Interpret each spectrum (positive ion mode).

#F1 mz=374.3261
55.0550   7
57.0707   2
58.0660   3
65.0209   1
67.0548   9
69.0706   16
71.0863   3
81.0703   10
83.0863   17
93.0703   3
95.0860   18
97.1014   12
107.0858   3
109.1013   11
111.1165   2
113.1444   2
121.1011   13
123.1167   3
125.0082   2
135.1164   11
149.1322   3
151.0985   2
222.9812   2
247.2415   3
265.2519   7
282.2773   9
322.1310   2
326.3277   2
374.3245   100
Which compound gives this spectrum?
Low-mass fragments fit 149.1322 C11H17+, 135.1164 C10H15+, 123.1167 C9H15+, 121.1011 C9H13+, 111.1165 C8H15+, 109.1013 C8H13+, 107.0858 C8H11+, 97.1014 C7H13+, 95.0860 C7H11+, 93.0703 C7H9+, 83.0863 C6H11+, 81.0703 C6H9+, 67.0548 C5H7+. CE 27.5.

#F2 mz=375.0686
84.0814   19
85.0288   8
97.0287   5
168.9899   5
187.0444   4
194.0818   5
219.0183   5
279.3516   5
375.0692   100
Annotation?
Low-mass fragments fit 97.0287 C5H5O2+, 85.0288 C4H5O2+, 84.0814 C5H10N+. CE 27.5.

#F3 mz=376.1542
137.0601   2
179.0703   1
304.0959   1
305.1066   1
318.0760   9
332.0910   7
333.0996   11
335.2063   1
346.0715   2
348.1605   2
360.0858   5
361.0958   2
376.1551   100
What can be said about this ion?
Ion C23H22NO4+, likely [M+H]+ of C23H21NO4; structure open. CE 27.5.
Annotated peaks: 137.0601 C8H9O2+; 179.0703 C10H11O3+; 304.0959 C19H14NO3+; 318.0760 C19H12NO4+; 332.0910 C20H14NO4+; 333.0996 C20H15NO4+•; 348.1605 C22H22NO3+; 376.1551 C23H22NO4+ (precursor)
Chance of each structure for C23H21NO4 [M+H]+: 0.06 CC(C)C1c2c(ccc3c2OCO3)-c2ccc3cc4c(cc3c2N1C)OCO4 (in silico); 0.05 CCCC1c2c(ccc3c2OCO3)-c2ccc3cc4c(cc3c2N1C)OCO4 (in silico); 0.89 something else

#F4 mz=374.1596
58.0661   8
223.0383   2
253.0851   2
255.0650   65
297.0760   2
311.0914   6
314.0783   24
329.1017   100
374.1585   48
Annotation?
Ion formula probably C20H24NO6+. CE 27.5.
Annotated peaks: 58.0661 C3H8N+; 255.0650 C15H11O4+; 311.0914 C18H15O5+; 314.0783 C17H14O6+•; 329.1017 C18H17O6+; 374.1585 C20H24NO6+ (precursor)

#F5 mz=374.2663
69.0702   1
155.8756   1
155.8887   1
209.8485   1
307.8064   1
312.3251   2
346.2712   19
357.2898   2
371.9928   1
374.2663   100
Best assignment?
Losses from the precursor: CO to 346.2712. Low-mass fragments fit 69.0702 C5H9+. CE 27.5.

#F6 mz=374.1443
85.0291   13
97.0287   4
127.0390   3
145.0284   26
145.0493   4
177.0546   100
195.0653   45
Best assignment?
Tentatively COc1cc(C=CC(=O)O)ccc1OC1OC(CO)C(O)C(O)C1O or a related isomer (C16H20O9, [M+NH4]+). Class: Organooxygen compounds. CE 27.5.
Annotated peaks: 85.0291 C4H5O2+; 145.0284 C9H5O2+; 177.0546 C10H9O3+; 195.0653 C10H11O4+
Chance of each structure for C16H20O9 [M+NH4]+: 0.61 COc1cc(C=CC(=O)O)ccc1OC1OC(CO)C(O)C(O)C1O; 0.12 Feruloyl Hexoside, COc1cc(C=CC(=O)OC2OC(CO)C(O)C(O)C2O)ccc1O; 0.27 something else

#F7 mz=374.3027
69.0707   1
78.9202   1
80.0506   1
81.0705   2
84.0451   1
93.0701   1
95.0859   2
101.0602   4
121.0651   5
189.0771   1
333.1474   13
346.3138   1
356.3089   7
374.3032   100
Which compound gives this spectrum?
Low-mass fragments fit 121.0651 C8H9O+, 101.0602 C5H9O2+, 95.0859 C7H11+, 93.0701 C7H9+, 84.0451 C4H6NO+, 81.0705 C6H9+. CE 27.5.

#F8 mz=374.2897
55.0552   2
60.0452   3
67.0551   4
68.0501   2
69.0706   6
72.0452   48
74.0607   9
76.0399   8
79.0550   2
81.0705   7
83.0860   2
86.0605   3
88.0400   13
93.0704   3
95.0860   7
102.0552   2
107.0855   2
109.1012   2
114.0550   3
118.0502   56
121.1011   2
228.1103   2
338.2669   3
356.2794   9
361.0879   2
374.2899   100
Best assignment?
Ion C20H40NO5+, likely [M+H]+ of C20H39NO5; structure open. CE 27.5.
Annotated peaks: 55.0552 C4H7+; 60.0452 C2H6NO+; 67.0551 C5H7+; 69.0706 C5H9+; 72.0452 C3H6NO+; 74.0607 C3H8NO+; 76.0399 C2H6NO2+; 79.0550 C6H7+; 81.0705 C6H9+; 86.0605 C4H8NO+; 88.0400 C3H6NO2+; 93.0704 C7H9+; 95.0860 C7H11+; 114.0550 C5H8NO2+; 118.0502 C4H8NO3+; 356.2794 C20H38NO4+; 374.2899 C20H40NO5+ (precursor)

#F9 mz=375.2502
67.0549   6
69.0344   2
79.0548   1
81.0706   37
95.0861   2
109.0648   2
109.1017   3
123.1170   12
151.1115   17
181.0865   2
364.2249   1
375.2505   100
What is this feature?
Low-mass fragments fit 123.1170 C9H15+, 109.1017 C8H13+, 109.0648 C7H9O+, 95.0861 C7H11+, 67.0549 C5H7+. CE 27.5.

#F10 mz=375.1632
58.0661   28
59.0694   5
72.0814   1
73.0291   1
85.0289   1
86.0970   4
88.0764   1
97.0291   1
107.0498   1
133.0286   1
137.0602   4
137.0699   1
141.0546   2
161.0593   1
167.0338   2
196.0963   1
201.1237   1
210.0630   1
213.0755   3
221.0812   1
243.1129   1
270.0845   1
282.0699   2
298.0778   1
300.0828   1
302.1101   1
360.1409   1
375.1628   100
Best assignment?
Low-mass fragments fit 141.0546 C7H9O3+, 137.0602 C8H9O2+, 86.0970 C5H12N+. CE 27.5.

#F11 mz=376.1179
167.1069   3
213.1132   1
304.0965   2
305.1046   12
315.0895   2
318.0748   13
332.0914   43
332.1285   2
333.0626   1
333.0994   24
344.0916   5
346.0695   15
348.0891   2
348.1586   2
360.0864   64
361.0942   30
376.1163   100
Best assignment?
Ion formula probably C22H18NO5+. CE 27.5.
Annotated peaks: 305.1046 C19H15NO3+•; 332.0914 C20H14NO4+; 333.0994 C20H15NO4+•; 344.0916 C21H14NO4+; 360.0864 C21H14NO5+; 361.0942 C21H15NO5+•; 376.1163 C22H18NO5+ (precursor)

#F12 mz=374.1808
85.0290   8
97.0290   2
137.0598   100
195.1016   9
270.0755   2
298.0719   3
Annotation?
Tentatively Zingerone I(2)-glucopyranoside, COc1cc(CCC(C)=O)ccc1OC1OC(CO)C(O)C(O)C1O or a related isomer (C17H24O8, [M+NH4]+). Class: Organooxygen compounds. CE 27.5.
Annotated peaks: 85.0290 C4H5O2+; 137.0598 C8H9O2+; 195.1016 C11H15O3+
Chance of each structure for C17H24O8 [M+NH4]+: 0.68 Zingerone I(2)-glucopyranoside, COc1cc(CCC(C)=O)ccc1OC1OC(CO)C(O)C(O)C1O; 0.32 something else

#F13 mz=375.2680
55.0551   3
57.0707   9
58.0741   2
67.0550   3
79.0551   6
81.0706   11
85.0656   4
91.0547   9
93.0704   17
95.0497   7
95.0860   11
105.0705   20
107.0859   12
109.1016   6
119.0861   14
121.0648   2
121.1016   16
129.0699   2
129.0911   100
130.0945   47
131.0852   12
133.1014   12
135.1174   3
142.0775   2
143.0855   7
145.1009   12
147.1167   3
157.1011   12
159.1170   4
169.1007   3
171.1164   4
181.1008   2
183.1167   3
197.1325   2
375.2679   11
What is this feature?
Low-mass fragments fit 157.1011 C12H13+, 145.1009 C11H13+, 143.0855 C11H11+, 133.1014 C10H13+, 131.0852 C10H11+, 129.0911 C7H13O2+, 121.1016 C9H13+, 119.0861 C9H11+, 109.1016 C8H13+, 107.0859 C8H11+, 105.0705 C8H9+, 95.0860 C7H11+, 95.0497 C6H7O+, 93.0704 C7H9+, 91.0547 C7H7+. CE 27.5.

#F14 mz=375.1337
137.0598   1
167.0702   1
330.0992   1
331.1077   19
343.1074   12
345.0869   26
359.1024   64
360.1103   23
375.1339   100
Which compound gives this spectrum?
Ion C22H19N2O4+, likely [M+H]+ of C22H18N2O4; structure open. CE 27.5.
Annotated peaks: 331.1077 C20H15N2O3+; 343.1074 C21H15N2O3+; 345.0869 C20H13N2O4+; 359.1024 C21H15N2O4+; 360.1103 C21H16N2O4+•; 375.1339 C22H19N2O4+ (precursor)
Chance of each structure for C22H18N2O4 [M+H]+: 0.06 COc1cccc2c(=O)c3c([nH]c12)Cc1c([nH]c2c(OC)cccc2c1=O)C3; 0.05 COC(=O)c1cccc2c(=O)n3c(cc12)-c1[nH]c2cc(OC)ccc2c1CC3; 0.89 something else

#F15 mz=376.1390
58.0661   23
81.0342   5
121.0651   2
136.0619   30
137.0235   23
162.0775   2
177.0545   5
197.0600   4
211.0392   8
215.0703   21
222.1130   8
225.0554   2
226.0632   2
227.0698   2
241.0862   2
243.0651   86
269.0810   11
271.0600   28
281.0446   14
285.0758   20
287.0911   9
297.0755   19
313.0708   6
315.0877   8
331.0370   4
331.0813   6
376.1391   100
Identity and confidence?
Ion formula probably C19H22NO7+. CE 27.5.
Annotated peaks: 58.0661 C3H8N+; 81.0342 C5H5O+; 137.0235 C7H5O3+; 177.0545 C10H9O3+; 197.0600 C13H9O2+; 211.0392 C13H7O3+; 215.0703 C13H11O3+; 222.1130 C12H16NO3+; 243.0651 C14H11O4+; 269.0810 C16H13O4+; 271.0600 C15H11O5+; 281.0446 C16H9O5+; 285.0758 C16H13O5+; 287.0911 C16H15O5+; 297.0755 C17H13O5+; 313.0708 C17H13O6+; 315.0877 C17H15O6+; 331.0813 C17H15O7+; 376.1391 C19H22NO7+ (precursor)

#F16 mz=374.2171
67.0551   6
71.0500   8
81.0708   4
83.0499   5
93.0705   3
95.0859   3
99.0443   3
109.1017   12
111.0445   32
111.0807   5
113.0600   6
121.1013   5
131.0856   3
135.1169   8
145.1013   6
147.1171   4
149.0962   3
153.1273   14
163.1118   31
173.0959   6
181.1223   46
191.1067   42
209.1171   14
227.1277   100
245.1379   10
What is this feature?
Ion C18H32NO7+, likely [M+NH4]+ of C18H28O7; structure open. CE 27.5.
Annotated peaks: 67.0551 C5H7+; 71.0500 C4H7O+; 83.0499 C5H7O+; 109.1017 C8H13+; 111.0445 C6H7O2+; 111.0807 C7H11O+; 113.0600 C6H9O2+; 121.1013 C9H13+; 135.1169 C10H15+; 145.1013 C11H13+; 153.1273 C10H17O+; 163.1118 C11H15O+; 173.0959 C12H13O+; 181.1223 C11H17O2+; 191.1067 C12H15O2+; 209.1171 C12H17O3+; 227.1277 C12H19O4+; 245.1379 C12H21O5+

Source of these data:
Study organism: Coptis chinensis
Instrument: Q Exactive
Study: Reference metabolome of Coptis chinensis, several tissues, redundant spectra removed
